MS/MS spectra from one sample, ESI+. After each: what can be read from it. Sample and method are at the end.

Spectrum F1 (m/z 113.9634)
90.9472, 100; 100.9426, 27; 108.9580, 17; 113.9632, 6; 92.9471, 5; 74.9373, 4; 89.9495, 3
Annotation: Reads as inorganic or metal-containing ion. RT = 6.2 min

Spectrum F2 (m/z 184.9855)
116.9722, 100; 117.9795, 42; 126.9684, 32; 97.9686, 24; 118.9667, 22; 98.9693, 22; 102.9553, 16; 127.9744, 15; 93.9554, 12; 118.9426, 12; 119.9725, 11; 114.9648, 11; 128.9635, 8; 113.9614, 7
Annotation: Reads as inorganic or metal-containing ion. RT = 6.3 min

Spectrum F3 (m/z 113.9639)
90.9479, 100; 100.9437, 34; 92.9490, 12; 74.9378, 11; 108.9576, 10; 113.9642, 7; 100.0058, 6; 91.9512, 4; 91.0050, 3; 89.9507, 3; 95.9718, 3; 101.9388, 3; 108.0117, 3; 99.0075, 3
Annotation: Reads as inorganic or metal-containing ion. RT = 6.2 min

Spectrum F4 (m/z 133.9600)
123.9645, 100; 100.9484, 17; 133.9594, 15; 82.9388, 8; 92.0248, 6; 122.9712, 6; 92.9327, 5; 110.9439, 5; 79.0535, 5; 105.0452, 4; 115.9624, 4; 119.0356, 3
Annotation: Reads as inorganic or metal-containing ion. RT = 5.8 min

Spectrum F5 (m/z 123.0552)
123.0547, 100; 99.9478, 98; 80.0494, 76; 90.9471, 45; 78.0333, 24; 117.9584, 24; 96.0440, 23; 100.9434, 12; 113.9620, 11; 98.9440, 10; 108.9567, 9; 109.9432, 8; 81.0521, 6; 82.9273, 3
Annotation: Ion formula C6H7N2O+; adduct and structure open. A better scan would help confirm this. RT = 6.4 min

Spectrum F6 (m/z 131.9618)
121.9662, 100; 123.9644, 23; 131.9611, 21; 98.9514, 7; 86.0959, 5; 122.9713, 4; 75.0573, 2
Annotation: Reads as inorganic or metal-containing ion. A better scan would help confirm this. RT = 6.1 min

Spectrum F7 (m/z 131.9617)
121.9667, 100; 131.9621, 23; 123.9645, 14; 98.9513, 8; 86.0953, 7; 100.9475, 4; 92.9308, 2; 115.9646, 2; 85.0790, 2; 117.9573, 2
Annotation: Reads as inorganic or metal-containing ion. A better scan would help confirm this. RT = 6.1 min

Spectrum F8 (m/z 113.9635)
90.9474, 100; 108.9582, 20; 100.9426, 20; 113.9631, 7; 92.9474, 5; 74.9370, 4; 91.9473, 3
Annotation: Reads as inorganic or metal-containing ion. RT = 6.2 min

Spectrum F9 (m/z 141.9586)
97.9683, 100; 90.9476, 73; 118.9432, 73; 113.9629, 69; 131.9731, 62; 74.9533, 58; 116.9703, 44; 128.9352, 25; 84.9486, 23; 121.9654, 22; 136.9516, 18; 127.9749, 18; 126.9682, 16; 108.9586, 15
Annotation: Reads as inorganic or metal-containing ion. A better scan would help confirm this. RT = 6.2 min

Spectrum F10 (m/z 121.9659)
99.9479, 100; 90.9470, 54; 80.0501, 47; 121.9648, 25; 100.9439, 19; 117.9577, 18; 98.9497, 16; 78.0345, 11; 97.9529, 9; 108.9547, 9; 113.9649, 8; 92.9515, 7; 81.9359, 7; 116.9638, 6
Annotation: Reads as inorganic or metal-containing ion. RT = 6.2 min

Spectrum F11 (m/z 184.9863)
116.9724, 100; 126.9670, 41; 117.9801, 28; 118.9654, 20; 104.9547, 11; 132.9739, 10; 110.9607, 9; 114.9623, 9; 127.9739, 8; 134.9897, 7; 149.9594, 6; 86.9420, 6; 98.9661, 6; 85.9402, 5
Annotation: Reads as inorganic or metal-containing ion. A better scan would help confirm this. RT = 6.2 min

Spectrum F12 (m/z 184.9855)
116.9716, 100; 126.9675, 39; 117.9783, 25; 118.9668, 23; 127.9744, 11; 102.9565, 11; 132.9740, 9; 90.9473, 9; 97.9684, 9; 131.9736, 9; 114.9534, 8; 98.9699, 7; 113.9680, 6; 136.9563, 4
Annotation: Reads as inorganic or metal-containing ion. RT = 6.2 min

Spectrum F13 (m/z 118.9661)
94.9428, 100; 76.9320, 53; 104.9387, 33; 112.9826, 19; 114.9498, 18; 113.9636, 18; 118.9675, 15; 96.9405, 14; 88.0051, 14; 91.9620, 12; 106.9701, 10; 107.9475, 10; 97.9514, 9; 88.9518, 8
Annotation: Reads as inorganic or metal-containing ion. RT = 6.2 min

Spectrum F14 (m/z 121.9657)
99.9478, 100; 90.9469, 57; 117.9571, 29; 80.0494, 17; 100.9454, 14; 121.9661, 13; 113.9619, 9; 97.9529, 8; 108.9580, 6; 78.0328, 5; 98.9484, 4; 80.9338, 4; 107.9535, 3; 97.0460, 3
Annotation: Reads as inorganic or metal-containing ion. RT = 6.2 min

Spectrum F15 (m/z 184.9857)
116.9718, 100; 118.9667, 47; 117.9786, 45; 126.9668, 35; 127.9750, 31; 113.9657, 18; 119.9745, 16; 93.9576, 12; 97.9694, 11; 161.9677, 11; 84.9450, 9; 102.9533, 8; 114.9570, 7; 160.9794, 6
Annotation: Reads as inorganic or metal-containing ion. RT = 6.2 min

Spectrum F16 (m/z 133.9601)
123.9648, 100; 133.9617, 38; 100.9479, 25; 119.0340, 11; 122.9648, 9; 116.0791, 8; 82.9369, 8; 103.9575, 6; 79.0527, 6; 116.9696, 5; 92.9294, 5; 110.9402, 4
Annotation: Reads as inorganic or metal-containing ion. RT = 6.1 min

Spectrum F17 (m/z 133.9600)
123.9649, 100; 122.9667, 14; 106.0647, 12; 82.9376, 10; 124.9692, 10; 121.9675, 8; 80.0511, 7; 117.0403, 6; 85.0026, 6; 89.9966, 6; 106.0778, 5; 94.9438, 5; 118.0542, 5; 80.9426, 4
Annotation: Reads as inorganic or metal-containing ion. RT = 5.8 min

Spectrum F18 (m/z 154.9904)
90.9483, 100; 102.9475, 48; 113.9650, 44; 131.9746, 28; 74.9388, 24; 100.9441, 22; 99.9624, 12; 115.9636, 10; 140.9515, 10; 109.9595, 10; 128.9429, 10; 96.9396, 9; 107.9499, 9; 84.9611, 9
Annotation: Reads as inorganic or metal-containing ion. A better scan would help confirm this. RT = 6.3 min

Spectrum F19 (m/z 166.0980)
124.0879, 100 [C6H10N3+ loss of C2H2O]; 83.0603, 20 [C4H7N2+ loss of C4H5NO]; 122.0721, 17 [C6H8N3+ loss of C2H4O]; 107.0586, 14; 110.0865, 12; 136.0744, 11; 125.0739, 9; 81.0440, 7 [C4H5N2+ loss of C4H7NO]; 117.9730, 7; 148.0881, 7 [C8H10N3+ loss of H2O]; 82.9446, 6; 124.1502, 6
Annotation: Ion C8H12N3O+, likely [M+H]+ of C8H11N3O; structure open. RT = 6.1 min.
Structure candidates for C8H11N3O [M+H]+, most likely first: CC(=O)Nc1nc(N)ccc1C (in silico): 0.06; CC(=O)Nc1cc(C)cc(N)n1 (in silico): 0.05; CC(=O)Nc1ccc(C)c(N)n1 (in silico): 0.04; something else: 0.85

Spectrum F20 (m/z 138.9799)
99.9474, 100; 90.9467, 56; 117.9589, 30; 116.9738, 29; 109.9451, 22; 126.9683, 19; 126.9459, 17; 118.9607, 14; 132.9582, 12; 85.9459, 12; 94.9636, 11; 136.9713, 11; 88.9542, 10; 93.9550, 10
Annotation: Reads as inorganic or metal-containing ion. A better scan would help confirm this. RT = 6.3 min

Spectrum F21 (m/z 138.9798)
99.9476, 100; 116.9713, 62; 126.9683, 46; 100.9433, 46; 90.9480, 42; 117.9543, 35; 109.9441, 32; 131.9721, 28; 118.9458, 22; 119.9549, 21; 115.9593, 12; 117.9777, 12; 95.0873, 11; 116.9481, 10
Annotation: Reads as inorganic or metal-containing ion. A better scan would help confirm this. RT = 6.3 min

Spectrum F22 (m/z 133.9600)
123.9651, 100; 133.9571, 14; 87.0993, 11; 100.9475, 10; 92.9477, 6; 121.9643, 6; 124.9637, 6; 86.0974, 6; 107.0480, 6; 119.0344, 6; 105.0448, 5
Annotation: Reads as inorganic or metal-containing ion. A better scan would help confirm this. RT = 6.1 min

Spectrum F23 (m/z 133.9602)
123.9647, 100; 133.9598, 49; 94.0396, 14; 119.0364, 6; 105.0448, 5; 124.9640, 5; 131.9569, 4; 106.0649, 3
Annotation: Reads as inorganic or metal-containing ion. A better scan would help confirm this. RT = 6.1 min

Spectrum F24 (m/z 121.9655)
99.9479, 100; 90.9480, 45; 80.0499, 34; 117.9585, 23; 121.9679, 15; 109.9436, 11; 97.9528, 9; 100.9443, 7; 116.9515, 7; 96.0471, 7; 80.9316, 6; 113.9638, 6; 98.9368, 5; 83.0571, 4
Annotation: Reads as inorganic or metal-containing ion. RT = 6.3 min

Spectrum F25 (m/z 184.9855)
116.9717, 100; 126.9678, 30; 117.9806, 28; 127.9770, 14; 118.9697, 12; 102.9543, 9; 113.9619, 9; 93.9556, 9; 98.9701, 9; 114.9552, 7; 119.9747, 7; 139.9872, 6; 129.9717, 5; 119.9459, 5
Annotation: Reads as inorganic or metal-containing ion. RT = 6.2 min

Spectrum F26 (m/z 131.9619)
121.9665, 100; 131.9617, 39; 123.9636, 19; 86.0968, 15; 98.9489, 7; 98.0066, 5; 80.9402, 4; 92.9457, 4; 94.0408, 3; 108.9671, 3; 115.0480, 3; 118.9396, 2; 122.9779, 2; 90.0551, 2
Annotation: Reads as inorganic or metal-containing ion. A better scan would help confirm this. RT = 6.1 min

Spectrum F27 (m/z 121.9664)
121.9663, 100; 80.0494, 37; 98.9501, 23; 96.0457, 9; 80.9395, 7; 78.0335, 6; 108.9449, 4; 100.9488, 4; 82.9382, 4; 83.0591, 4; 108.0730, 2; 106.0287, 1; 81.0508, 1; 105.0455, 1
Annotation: Reads as inorganic or metal-containing ion. A better scan would help confirm this. RT = 5.7 min

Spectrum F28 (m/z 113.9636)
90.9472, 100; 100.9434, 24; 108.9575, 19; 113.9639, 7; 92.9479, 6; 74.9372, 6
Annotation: Reads as inorganic or metal-containing ion. RT = 6.2 min

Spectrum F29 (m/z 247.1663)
124.0867, 100 [C6H10N3+ loss of C6H9N3]; 148.0869, 18 [C8H10N3+ loss of C4H9N3]; 83.0634, 13; 247.1659, 8 [C12H19N6+ precursor]; 125.0909, 6; 107.0639, 4; 205.0890, 3; 88.0756, 3; 124.0567, 3; 188.1485, 3; 95.0831, 3; 165.1153, 2; 80.9518, 2
Annotation: Ion formula C12H19N6+; adduct and structure open. A better scan would help confirm this. RT = 6.0 min

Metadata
Species: Mus musculus
MS platform: maXis
Study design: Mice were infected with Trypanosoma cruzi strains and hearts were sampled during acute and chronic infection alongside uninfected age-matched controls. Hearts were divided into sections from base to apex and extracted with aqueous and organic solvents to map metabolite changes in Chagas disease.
Material: heart tissue
Health: uninfected control
Dataset: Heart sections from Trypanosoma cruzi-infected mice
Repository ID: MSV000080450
